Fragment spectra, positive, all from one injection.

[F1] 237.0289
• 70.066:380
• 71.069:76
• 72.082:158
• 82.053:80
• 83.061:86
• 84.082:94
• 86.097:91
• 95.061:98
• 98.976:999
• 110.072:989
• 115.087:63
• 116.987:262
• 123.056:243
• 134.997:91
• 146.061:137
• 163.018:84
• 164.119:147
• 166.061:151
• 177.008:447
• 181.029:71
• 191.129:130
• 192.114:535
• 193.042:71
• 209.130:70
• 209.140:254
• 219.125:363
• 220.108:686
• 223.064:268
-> Likely calcium adduct ion: CaC7H12NO4Na+. A better scan would help confirm this. Estimated probability 0.75. Elutes at 1.1 min.

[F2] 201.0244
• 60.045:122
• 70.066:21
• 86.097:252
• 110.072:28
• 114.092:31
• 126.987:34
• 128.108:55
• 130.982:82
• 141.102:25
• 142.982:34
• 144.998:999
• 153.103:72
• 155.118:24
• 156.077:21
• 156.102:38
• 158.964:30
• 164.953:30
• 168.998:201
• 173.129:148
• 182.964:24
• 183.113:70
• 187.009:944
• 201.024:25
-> Losses from the precursor: CH4O to 168.998. Elutes at 1.1 min.

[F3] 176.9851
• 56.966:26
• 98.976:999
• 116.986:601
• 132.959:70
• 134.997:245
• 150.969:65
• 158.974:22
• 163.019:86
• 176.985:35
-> Likely inorganic or metal-containing ion. Estimated probability 0.80. Elutes at 1.1 min.

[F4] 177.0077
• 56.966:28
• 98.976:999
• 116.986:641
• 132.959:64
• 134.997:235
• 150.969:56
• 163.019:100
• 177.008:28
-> Likely calcium adduct ion: CaC4H9O5+. Estimated probability 0.91. Elutes at 1.0 min.

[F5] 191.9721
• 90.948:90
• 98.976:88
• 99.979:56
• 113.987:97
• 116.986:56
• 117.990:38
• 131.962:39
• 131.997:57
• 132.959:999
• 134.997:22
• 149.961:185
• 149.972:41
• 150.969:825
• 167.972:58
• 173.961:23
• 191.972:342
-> Likely inorganic or metal-containing ion. Estimated probability 0.80. Elutes at 1.1 min.

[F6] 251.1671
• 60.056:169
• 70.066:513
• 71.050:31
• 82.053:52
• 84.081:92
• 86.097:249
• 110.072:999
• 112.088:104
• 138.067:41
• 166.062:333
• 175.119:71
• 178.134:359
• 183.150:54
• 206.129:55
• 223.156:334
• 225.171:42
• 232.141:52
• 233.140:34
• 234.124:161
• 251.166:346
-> Unassigned. Elutes at 1.1 min.

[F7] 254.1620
• 70.066:34 C4H8N+
• 84.082:19
• 98.061:18
• 110.072:48 C5H8N3+
• 125.071:20
• 167.118:49 C9H15N2O+ (loss of C2H5N3O)
• 194.129:120 C10H16N3O+ (loss of CH4N2O)
• 195.113:708 C10H15N2O2+ (loss of CH5N3)
• 237.135:51 C11H17N4O2+ (loss of NH3)
• 254.162:999 C11H20N5O2+ (precursor)
-> [M+H]+ of C11H19N5O2; a weak lead is Verpacamide A, NC(N)=NCCCC1NC(=O)C2CCCN2C1=O or something close to it. Class: Carboxylic acids and derivatives. Estimated probability 0.60. Elutes at 1.1 min.
Structure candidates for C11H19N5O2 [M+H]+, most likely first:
- Verpacamide A, NC(N)=NCCCC1NC(=O)C2CCCN2C1=O: 60%
- not listed: 40%

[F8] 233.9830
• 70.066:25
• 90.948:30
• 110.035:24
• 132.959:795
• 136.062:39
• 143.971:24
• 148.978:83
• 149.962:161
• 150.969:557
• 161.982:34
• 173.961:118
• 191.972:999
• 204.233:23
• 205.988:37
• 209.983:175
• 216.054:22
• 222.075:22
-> Likely inorganic or metal-containing ion. Estimated probability 0.80. Elutes at 1.1 min.

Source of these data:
Source: Pseudomonas fluorescens
Mass spectrometer: Q Exactive
Study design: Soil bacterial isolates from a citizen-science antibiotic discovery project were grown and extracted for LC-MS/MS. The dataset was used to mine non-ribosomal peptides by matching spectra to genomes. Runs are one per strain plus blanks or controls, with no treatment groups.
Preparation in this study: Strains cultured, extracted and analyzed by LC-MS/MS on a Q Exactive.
Strain: FW300-N2E3
Project: Tiny Earth JGI strains Batch 1
MassIVE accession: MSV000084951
